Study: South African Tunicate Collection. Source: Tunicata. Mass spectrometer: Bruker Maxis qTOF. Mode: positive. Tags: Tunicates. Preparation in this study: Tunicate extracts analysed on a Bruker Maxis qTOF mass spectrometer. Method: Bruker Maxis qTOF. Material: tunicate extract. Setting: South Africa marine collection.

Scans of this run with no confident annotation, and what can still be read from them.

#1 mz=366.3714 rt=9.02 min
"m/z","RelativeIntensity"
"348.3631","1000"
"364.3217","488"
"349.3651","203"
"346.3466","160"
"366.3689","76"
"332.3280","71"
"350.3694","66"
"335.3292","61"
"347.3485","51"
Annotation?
Assigned ions: 348.3631 C24H46N+, 335.3292 C23H43O+. Ion C24H48NO+, likely [M+H]+ of C24H47NO; structure open. Confidence 0.78.

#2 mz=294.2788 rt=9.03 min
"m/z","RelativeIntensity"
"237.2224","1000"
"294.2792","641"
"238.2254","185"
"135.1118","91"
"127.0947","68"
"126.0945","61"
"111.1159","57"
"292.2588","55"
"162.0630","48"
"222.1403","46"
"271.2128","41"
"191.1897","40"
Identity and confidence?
Peaks explained: 237.2224 C16H29O+, 111.1159 C8H15+. Tentative composition C19H36NO+. Confidence 0.78.

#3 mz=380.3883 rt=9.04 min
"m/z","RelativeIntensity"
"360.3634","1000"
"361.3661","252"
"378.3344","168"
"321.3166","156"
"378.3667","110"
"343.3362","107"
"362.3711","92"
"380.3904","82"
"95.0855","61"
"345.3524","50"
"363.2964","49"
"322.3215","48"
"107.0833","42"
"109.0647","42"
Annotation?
Assigned ions: 345.3524 C25H45+, 321.3166 C22H41O+, 95.0855 C7H11+. Tentative composition C25H50NO+.

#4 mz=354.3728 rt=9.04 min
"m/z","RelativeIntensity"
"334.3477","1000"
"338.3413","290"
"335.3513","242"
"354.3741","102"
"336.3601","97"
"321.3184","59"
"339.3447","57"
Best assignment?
Tentative composition C23H48NO+.

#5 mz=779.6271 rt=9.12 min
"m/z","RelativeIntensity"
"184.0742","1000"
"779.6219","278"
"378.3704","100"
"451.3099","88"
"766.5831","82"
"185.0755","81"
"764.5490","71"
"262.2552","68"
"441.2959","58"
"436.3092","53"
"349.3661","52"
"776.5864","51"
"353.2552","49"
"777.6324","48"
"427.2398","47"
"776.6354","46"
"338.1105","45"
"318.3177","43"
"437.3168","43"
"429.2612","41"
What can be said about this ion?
Peaks explained: 441.2959 C21H46O7P+, 262.2552 C18H32N+, 184.0742 C5H15NO4P+. Tentative composition C42H88N2O8P+. Confidence 0.74.

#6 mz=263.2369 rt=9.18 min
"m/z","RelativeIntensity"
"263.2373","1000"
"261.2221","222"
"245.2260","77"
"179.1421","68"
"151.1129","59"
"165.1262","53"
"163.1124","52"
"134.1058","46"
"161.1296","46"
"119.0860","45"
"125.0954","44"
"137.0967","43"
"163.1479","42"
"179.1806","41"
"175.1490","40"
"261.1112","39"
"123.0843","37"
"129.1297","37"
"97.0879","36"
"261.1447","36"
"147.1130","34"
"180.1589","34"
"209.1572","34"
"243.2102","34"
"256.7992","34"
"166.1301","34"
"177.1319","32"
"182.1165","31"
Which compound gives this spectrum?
Fragments: 245.2260 C18H29+, 179.1421 C12H19O+, 163.1124 C11H15O+, 151.1129 C10H15O+, 125.0954 C8H13O+, 119.0860 C9H11+. The ion is C18H31O+.

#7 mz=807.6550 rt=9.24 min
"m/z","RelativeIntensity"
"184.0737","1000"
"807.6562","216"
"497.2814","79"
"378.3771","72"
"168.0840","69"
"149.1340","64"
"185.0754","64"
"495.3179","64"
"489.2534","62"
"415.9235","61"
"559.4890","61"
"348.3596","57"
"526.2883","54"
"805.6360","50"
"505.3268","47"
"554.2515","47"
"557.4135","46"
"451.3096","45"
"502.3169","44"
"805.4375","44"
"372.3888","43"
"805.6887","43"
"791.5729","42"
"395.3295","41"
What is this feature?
Assigned ions: 559.4890 C33H68O4P+, 495.3179 C23H48N2O7P+, 184.0737 C5H15NO4P+, 149.1340 C11H17+. Tentative composition C44H92N2O8P+. Confidence 0.67.

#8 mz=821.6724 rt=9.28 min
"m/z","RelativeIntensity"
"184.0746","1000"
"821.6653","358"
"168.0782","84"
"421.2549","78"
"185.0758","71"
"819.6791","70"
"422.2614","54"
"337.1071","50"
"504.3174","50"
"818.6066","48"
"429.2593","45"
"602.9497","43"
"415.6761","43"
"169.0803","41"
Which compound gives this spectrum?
Tentative composition C45H94N2O8P+. Confidence 0.62.

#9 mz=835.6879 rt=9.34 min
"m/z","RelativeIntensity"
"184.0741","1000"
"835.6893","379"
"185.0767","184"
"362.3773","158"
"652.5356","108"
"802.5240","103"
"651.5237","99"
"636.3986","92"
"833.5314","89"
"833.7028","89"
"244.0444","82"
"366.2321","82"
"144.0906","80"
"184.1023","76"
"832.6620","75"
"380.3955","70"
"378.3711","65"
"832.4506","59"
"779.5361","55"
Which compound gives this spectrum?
Fragment formulas: 378.3711 C25H48NO+, 362.3773 C25H48N+, 184.0741 C5H15NO4P+. Tentative composition C46H96N2O8P+. Confidence 0.74.

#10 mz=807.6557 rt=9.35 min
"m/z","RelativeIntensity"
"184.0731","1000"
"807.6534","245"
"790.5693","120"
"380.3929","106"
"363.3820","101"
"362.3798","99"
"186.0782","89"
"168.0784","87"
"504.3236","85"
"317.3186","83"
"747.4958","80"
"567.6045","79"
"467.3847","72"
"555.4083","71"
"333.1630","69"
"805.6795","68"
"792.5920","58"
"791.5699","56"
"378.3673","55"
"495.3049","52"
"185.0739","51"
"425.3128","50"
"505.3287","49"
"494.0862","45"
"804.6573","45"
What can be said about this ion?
Tentative composition C44H92N2O8P+. Confidence 0.67.

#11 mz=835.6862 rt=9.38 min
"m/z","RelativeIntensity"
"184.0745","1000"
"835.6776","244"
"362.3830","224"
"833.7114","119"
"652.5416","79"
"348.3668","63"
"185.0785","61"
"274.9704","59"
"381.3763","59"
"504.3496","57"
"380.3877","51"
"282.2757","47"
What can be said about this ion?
Fragment formulas: 381.3763 C25H49O2+, 380.3877 C25H50NO+, 184.0745 C5H15NO4P+. Tentative composition C46H96N2O8P+. Confidence 0.70.

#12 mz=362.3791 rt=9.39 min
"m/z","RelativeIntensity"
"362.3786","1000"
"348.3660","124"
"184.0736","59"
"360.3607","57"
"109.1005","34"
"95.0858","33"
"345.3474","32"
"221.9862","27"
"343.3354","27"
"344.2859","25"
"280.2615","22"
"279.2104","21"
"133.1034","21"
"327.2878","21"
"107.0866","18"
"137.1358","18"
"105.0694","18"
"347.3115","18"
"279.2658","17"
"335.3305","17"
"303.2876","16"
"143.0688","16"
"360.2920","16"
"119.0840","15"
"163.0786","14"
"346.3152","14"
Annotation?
Low-mass fragments fit 107.0866 C8H11+, 95.0858 C7H11+.

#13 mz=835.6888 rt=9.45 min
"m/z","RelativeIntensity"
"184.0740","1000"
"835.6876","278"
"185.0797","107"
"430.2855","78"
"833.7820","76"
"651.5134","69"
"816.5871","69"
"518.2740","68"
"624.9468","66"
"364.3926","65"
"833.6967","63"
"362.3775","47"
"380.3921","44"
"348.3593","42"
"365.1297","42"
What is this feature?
Fragment formulas: 651.5134 C34H72N2O7P+, 184.0740 C5H15NO4P+. Tentative composition C46H96N2O8P+. Confidence 0.79.

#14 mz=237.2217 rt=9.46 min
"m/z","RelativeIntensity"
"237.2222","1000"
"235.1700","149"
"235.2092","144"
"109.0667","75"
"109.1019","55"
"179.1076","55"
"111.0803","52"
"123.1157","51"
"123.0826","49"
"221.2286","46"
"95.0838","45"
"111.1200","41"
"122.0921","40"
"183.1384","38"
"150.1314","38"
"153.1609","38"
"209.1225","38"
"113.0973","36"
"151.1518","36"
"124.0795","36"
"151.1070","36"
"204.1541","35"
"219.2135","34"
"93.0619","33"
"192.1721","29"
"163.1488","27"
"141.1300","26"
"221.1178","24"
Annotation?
Assigned ions: 111.0803 C7H11O+, 109.1019 C8H13+. Ion C16H29O+, likely [M+H]+ of C16H28O; structure open.

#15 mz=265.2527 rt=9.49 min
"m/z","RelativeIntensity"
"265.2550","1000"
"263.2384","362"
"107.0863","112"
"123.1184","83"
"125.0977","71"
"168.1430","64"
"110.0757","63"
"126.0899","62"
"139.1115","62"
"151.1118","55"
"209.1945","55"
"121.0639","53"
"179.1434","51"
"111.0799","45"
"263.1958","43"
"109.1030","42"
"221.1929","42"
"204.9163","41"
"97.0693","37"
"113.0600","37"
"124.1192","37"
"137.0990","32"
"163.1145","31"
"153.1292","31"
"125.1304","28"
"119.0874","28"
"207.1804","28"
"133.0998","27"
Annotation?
Assigned ions: 179.1434 C12H19O+, 151.1118 C10H15O+, 139.1115 C9H15O+, 107.0863 C8H11+. Tentative composition C18H33O+.
